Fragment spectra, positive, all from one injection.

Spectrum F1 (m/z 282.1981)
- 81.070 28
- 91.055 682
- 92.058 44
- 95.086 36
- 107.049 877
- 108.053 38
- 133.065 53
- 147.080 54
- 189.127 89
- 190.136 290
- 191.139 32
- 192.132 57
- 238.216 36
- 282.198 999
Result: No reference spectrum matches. Formula: undetermined. By mass alone: 91.055 C7H7+. Often a marker: 91.055 (benzyl or tropylium); isomers are possible. Elutes at 242 s.

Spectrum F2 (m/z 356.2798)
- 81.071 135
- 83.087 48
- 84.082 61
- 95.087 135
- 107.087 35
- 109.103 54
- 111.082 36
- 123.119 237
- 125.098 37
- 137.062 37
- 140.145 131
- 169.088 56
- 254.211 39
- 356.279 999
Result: Composition C20H38NO4+; not identified further. A better scan would help confirm this. Elutes at 236 s.

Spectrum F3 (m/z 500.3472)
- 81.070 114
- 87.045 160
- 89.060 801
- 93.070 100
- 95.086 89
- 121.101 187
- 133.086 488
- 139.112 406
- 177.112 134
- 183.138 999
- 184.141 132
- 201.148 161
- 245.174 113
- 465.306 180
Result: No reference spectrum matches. Formula: undetermined. By mass alone: 133.086 C6H13O3+, 121.101 C9H13+, 95.086 C7H11+, 93.070 C7H9+, 89.060 C4H9O2+, 87.045 C4H7O2+, 81.070 C6H9+. Often a marker: 133.086 (polyethylene glycol unit), 89.060 (polyethylene glycol unit); isomers are possible. Elutes at 214 s.

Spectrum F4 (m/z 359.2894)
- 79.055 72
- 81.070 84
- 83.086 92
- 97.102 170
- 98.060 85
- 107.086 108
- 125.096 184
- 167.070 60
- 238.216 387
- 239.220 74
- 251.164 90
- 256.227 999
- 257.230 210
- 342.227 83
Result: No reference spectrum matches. Candidate ion formulas, none certain: C19H39N2O4+ 0.37. By mass alone: 125.096 C8H13O+, 107.086 C8H11+, 98.060 C5H8NO+, 97.102 C7H13+, 83.086 C6H11+, 81.070 C6H9+, 79.055 C6H7+. Elutes at 216 s.

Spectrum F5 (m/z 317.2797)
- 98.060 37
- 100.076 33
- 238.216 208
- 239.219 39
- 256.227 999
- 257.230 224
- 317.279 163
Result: Tentative composition C17H37N2O3+. Elutes at 234 s.
Annotated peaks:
  317.279 = C17H37N2O3+ precursor
  256.227 = C15H30NO2+
  238.216 = C15H28NO+
Ranked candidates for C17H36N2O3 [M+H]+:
  C[N+](C)([O-])CCCNC(=O)CCCCCCCCCCCO (in silico), p=0.07
  CCCCCCCCCC(O)CC(=O)NCCC[N+](C)(C)[O-] (in silico), p=0.03
  something else, p=0.90

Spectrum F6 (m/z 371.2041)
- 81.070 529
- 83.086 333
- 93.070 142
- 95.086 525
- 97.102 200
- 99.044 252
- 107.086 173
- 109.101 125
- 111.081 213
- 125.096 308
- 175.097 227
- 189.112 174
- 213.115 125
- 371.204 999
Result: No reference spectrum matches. Candidate ion formulas, none certain: C17H32NaO7+ 0.08. By mass alone: 125.096 C8H13O+, 111.081 C7H11O+, 109.101 C8H13+, 107.086 C8H11+, 99.044 C5H7O2+, 97.102 C7H13+, 95.086 C7H11+, 93.070 C7H9+, 83.086 C6H11+, 81.070 C6H9+. Elutes at 224 s.

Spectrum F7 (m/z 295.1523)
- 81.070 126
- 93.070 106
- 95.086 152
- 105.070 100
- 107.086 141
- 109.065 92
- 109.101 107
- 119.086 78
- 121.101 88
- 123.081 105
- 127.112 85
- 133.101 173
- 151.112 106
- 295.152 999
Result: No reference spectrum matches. Formula: undetermined. Losses from the precursor: C6H10O5 to 133.101. By mass alone: 151.112 C10H15O+, 133.101 C10H13+, 127.112 C8H15O+, 123.081 C8H11O+, 121.101 C9H13+, 119.086 C9H11+, 109.101 C8H13+, 109.065 C7H9O+, 107.086 C8H11+, 105.070 C8H9+, 95.086 C7H11+, 93.070 C7H9+, 81.070 C6H9+. Elutes at 236 s.

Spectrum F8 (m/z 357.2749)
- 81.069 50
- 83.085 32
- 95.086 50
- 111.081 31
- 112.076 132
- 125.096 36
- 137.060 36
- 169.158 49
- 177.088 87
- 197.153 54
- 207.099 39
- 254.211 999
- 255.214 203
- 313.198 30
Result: Tentative composition C19H37N2O4+. Elutes at 211 s.
Annotated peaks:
  254.211 = C15H28NO2+
  197.153 = C12H21O2+
  177.088 = C6H13N2O4+
  169.158 = C11H21O+
  112.076 = C6H10NO+
  95.086 = C7H11+
  81.069 = C6H9+
Ranked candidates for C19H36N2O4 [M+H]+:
  CCCCCCCC(=O)CCCC(=O)NCCC[N+](C)(C)CC(=O)[O-] (in silico), p=0.11
  something else, p=0.89

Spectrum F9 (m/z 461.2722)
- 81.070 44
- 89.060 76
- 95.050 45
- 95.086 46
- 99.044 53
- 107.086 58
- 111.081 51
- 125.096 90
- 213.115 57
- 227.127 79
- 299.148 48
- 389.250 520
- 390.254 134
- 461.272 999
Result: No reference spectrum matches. Formula: undetermined. By mass alone: 125.096 C8H13O+, 111.081 C7H11O+, 107.086 C8H11+, 99.044 C5H7O2+, 95.086 C7H11+, 95.050 C6H7O+, 89.060 C4H9O2+, 81.070 C6H9+. Elutes at 220 s.

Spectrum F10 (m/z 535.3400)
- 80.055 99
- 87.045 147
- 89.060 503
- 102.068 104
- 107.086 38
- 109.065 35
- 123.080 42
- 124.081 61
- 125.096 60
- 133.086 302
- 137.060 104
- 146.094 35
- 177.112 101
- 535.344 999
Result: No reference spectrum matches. Candidate ion formulas, none certain: C27H52O8P+ 0.36. By mass alone: 133.086 C6H13O3+, 125.096 C8H13O+, 123.080 C8H11O+, 109.065 C7H9O+, 107.086 C8H11+, 89.060 C4H9O2+, 87.045 C4H7O2+. Often a marker: 133.086 (polyethylene glycol unit), 89.060 (polyethylene glycol unit); isomers are possible. Elutes at 221 s.

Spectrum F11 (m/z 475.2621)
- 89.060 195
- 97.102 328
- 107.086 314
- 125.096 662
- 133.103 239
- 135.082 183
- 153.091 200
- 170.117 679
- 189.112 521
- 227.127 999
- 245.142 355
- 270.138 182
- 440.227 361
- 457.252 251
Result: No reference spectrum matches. Formula: undetermined. Losses from the precursor: H2O to 457.252, H2O + NH3 to 440.227. By mass alone: 125.096 C8H13O+, 107.086 C8H11+, 97.102 C7H13+, 89.060 C4H9O2+. Often a marker: 89.060 (polyethylene glycol unit); isomers are possible. Elutes at 232 s.

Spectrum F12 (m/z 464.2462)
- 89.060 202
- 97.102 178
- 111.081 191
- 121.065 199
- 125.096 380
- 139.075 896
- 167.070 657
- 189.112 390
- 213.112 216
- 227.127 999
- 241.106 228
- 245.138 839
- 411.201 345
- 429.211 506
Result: Tentative composition C21H38NO10+. Elutes at 209 s.
Annotated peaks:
  411.201 = C21H31O8+
  245.138 = C12H21O5+
  227.127 = C12H19O4+
  213.112 = C11H17O4+
  189.112 = C9H17O4+
  167.070 = C9H11O3+
  139.075 = C8H11O2+
  125.096 = C8H13O+
  121.065 = C8H9O+
  111.081 = C7H11O+
  97.102 = C7H13+
  89.060 = C4H9O2+

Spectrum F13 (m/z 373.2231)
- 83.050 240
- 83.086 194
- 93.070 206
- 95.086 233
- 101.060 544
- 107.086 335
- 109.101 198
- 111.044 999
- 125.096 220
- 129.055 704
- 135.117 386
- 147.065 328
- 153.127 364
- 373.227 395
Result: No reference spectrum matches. Candidate ion formulas, none certain: C19H33O7+ 0.68; C20H29N4O3+ 0.13. The first would be C19H32O7 as [M+H]+. Assuming C19H33O7+: fragment formulas: 153.127 C10H17O+, 147.065 C6H11O4+, 135.117 C10H15+, 129.055 C6H9O3+, 125.096 C8H13O+, 111.044 C6H7O2+, 109.101 C8H13+, 107.086 C8H11+, 101.060 C5H9O2+, 95.086 C7H11+, 93.070 C7H9+, 83.086 C6H11+, 83.050 C5H7O+. Elutes at 241 s.

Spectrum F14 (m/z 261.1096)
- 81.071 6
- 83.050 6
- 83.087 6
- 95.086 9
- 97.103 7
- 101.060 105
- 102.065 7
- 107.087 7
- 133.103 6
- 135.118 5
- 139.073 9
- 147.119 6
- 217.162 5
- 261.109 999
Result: Tentative composition C13H18NaO4+. Elutes at 230 s.
Annotated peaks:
  261.109 = C13H18NaO4+ precursor
  139.073 = C6H12NaO2+
  101.060 = C5H9O2+
  95.086 = C7H11+
  81.071 = C6H9+
Ranked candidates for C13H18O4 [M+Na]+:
  diethyl 3,4-dimethylidenecyclopentane-1,1-dicarboxylate, C=C1CC(C(=O)OCC)(C(=O)OCC)CC1=C, p=0.11
  Ethyl 3-(3,4-dimethoxyphenyl)propionate, CCOC(=O)CCc1ccc(OC)c(OC)c1, p=0.09
  something else, p=0.80

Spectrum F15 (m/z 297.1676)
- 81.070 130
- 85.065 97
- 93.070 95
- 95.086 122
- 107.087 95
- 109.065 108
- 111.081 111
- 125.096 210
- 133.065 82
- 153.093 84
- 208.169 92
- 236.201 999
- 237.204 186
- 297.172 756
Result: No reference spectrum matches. Formula: undetermined. By mass alone: 125.096 C8H13O+, 111.081 C7H11O+, 95.086 C7H11+, 93.070 C7H9+, 85.065 C5H9O+, 81.070 C6H9+. Elutes at 223 s.

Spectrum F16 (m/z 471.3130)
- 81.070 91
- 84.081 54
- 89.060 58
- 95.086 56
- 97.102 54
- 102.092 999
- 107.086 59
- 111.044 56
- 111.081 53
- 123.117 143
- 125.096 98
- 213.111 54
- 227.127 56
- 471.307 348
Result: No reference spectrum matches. Formula: undetermined. By mass alone: 125.096 C8H13O+, 123.117 C9H15+, 111.081 C7H11O+, 111.044 C6H7O2+, 107.086 C8H11+, 102.092 C5H12NO+, 97.102 C7H13+, 95.086 C7H11+, 89.060 C4H9O2+, 84.081 C5H10N+, 81.070 C6H9+. Elutes at 234 s.

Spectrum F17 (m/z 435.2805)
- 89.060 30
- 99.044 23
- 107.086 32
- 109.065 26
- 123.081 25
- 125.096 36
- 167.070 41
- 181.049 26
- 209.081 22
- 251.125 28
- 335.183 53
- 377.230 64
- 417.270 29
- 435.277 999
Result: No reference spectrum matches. Candidate ion formulas, none certain: C19H39N4O7+ 0.53. The first would be C19H38N4O7 as [M+H]+. Assuming C19H39N4O7+: assigned ions: 417.270 C19H37N4O6+, 377.230 C17H33N2O7+, 335.183 C14H27N2O7+, 251.125 C9H19N2O6+, 209.081 C11H13O4+, 181.049 C9H9O4+, 167.070 C9H11O3+, 125.096 C8H13O+, 123.081 C8H11O+, 109.065 C7H9O+, 107.086 C8H11+, 99.044 C5H7O2+, 89.060 C4H9O2+. Elutes at 220 s.

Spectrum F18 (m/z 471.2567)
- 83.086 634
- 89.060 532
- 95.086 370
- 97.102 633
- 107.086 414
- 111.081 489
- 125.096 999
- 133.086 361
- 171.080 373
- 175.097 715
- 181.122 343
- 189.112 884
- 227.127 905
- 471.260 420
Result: C24H39O9+; most likely C24H38O9 as [M+H]+. No structure assigned. Elutes at 249 s.
Annotated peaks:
  471.260 = C24H39O9+ precursor
  227.127 = C12H19O4+
  189.112 = C9H17O4+
  181.122 = C11H17O2+
  175.097 = C8H15O4+
  171.080 = C12H11O+
  133.086 = C6H13O3+
  125.096 = C8H13O+
  111.081 = C7H11O+
  107.086 = C8H11+
  97.102 = C7H13+
  95.086 = C7H11+
  89.060 = C4H9O2+
  83.086 = C6H11+

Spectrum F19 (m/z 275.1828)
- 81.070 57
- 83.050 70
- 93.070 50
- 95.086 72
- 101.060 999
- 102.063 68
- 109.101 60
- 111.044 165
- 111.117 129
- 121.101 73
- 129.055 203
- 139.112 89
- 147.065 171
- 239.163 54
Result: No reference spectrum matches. Formula: undetermined. By mass alone: 121.101 C9H13+, 111.117 C8H15+, 109.101 C8H13+, 95.086 C7H11+, 81.070 C6H9+. Elutes at 224 s.

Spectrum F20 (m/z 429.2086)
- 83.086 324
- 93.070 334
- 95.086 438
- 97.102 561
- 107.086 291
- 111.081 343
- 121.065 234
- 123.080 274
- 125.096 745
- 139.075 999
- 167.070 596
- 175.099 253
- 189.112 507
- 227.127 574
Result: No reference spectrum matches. Candidate ion formulas, none certain: C19H34NaO9+ 0.42; C25H33O4S+ 0.36. By mass alone: 125.096 C8H13O+, 123.080 C8H11O+, 121.065 C8H9O+, 111.081 C7H11O+, 107.086 C8H11+, 97.102 C7H13+, 95.086 C7H11+, 93.070 C7H9+, 83.086 C6H11+. Elutes at 211 s.

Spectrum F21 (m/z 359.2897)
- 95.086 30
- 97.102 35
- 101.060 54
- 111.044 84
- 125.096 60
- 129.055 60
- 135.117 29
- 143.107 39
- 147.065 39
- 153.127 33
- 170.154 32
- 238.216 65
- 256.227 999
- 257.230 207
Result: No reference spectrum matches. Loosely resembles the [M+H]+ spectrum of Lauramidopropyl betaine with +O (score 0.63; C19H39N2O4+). Candidate ion formulas, none certain: C19H39N2O4+ 0.51. The first would be C19H38N2O4 as [M+H]+. Assuming C19H39N2O4+: fragments: 256.227 C15H30NO2+, 238.216 C15H28NO+, 129.055 C6H9O3+, 125.096 C8H13O+, 111.044 C6H7O2+, 101.060 C5H9O2+. Elutes at 243 s.

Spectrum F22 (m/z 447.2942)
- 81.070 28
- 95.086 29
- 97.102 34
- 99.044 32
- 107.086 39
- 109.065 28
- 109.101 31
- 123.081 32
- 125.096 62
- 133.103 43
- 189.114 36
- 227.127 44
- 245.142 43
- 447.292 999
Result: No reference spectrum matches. Formula: undetermined. By mass alone: 125.096 C8H13O+, 123.081 C8H11O+, 109.101 C8H13+, 109.065 C7H9O+, 107.086 C8H11+, 99.044 C5H7O2+, 97.102 C7H13+, 95.086 C7H11+, 81.070 C6H9+. Elutes at 221 s.

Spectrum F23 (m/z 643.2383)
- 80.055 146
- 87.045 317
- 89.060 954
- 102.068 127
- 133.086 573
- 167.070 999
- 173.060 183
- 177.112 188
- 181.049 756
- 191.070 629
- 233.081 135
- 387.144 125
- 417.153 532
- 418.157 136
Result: C33H39O13+; most likely C33H38O13 as [M+H]+. No structure assigned. Elutes at 221 s.
Annotated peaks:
  417.153 = C22H25O8+
  387.144 = C21H23O7+
  233.081 = C13H13O4+
  191.070 = C11H11O3+
  181.049 = C9H9O4+
  177.112 = C8H17O4+
  173.060 = C11H9O2+
  167.070 = C9H11O3+
  133.086 = C6H13O3+
  89.060 = C4H9O2+
  87.045 = C4H7O2+

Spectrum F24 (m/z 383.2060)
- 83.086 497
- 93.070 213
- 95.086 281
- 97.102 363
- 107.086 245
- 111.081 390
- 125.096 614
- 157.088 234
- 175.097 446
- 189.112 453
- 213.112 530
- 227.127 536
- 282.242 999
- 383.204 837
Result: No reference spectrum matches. Formula: undetermined. By mass alone: 125.096 C8H13O+, 111.081 C7H11O+, 107.086 C8H11+, 97.102 C7H13+, 95.086 C7H11+, 93.070 C7H9+, 83.086 C6H11+. Elutes at 228 s.

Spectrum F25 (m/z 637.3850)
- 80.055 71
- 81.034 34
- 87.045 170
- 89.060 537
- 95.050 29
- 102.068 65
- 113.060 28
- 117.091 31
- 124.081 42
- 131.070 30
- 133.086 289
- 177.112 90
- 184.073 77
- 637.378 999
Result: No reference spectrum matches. Formula: undetermined. By mass alone: 133.086 C6H13O3+, 131.070 C6H11O3+, 117.091 C6H13O2+, 113.060 C6H9O2+, 95.050 C6H7O+, 89.060 C4H9O2+, 87.045 C4H7O2+, 81.034 C5H5O+. Often a marker: 133.086 (polyethylene glycol unit), 89.060 (polyethylene glycol unit); isomers are possible. Elutes at 220 s.

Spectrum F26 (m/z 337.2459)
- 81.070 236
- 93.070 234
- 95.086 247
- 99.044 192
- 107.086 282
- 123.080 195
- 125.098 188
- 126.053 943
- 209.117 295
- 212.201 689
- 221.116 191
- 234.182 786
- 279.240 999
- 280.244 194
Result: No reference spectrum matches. Formula: undetermined. By mass alone: 123.080 C8H11O+, 107.086 C8H11+, 99.044 C5H7O2+, 95.086 C7H11+, 93.070 C7H9+, 81.070 C6H9+. Elutes at 220 s.

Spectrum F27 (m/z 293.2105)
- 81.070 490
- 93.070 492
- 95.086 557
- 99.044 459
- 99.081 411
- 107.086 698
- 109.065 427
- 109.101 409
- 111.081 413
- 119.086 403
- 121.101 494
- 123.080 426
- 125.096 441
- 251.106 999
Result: C18H29O3+; most likely C18H28O3 as [M+H]+. No structure assigned. Elutes at 224 s.
Annotated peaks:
  125.096 = C8H13O+
  123.080 = C8H11O+
  121.101 = C9H13+
  119.086 = C9H11+
  111.081 = C7H11O+
  109.101 = C8H13+
  109.065 = C7H9O+
  107.086 = C8H11+
  99.081 = C6H11O+
  99.044 = C5H7O2+
  95.086 = C7H11+
  93.070 = C7H9+
  81.070 = C6H9+

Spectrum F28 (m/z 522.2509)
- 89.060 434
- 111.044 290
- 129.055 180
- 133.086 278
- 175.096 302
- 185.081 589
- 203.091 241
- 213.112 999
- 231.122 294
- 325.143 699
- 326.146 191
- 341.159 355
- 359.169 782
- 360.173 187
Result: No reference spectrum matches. Formula: undetermined. By mass alone: 133.086 C6H13O3+, 129.055 C6H9O3+, 111.044 C6H7O2+, 89.060 C4H9O2+. Often a marker: 133.086 (polyethylene glycol unit), 89.060 (polyethylene glycol unit); isomers are possible. Elutes at 222 s.

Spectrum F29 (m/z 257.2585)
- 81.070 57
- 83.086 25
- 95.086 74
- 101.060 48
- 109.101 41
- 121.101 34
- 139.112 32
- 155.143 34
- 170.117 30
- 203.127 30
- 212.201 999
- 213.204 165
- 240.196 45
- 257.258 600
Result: Likely N-[3-(dimethylamino)propyl]decanamide, CCCCCCCCCC(=O)NCCCN(C)C (C15H32N2O, [M+H]+). Elutes at 227 s.
Annotated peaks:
  257.258 = C15H33N2O+ precursor
  212.201 = C13H26NO+
  109.101 = C8H13+
  95.086 = C7H11+
  81.070 = C6H9+
Ranked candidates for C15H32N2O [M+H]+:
  N-[3-(dimethylamino)propyl]decanamide, CCCCCCCCCC(=O)NCCCN(C)C, p=0.76
  something else, p=0.24

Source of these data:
Source given for the study: environmental samples
Mass spectrometer: Q Exactive
Study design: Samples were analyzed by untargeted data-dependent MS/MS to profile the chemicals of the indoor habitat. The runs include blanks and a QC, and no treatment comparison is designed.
Setting: roommates apartment
Material: surface swab
Extract: 50% ethanol swab
Dataset: MS Human Habitat Group 4
Repository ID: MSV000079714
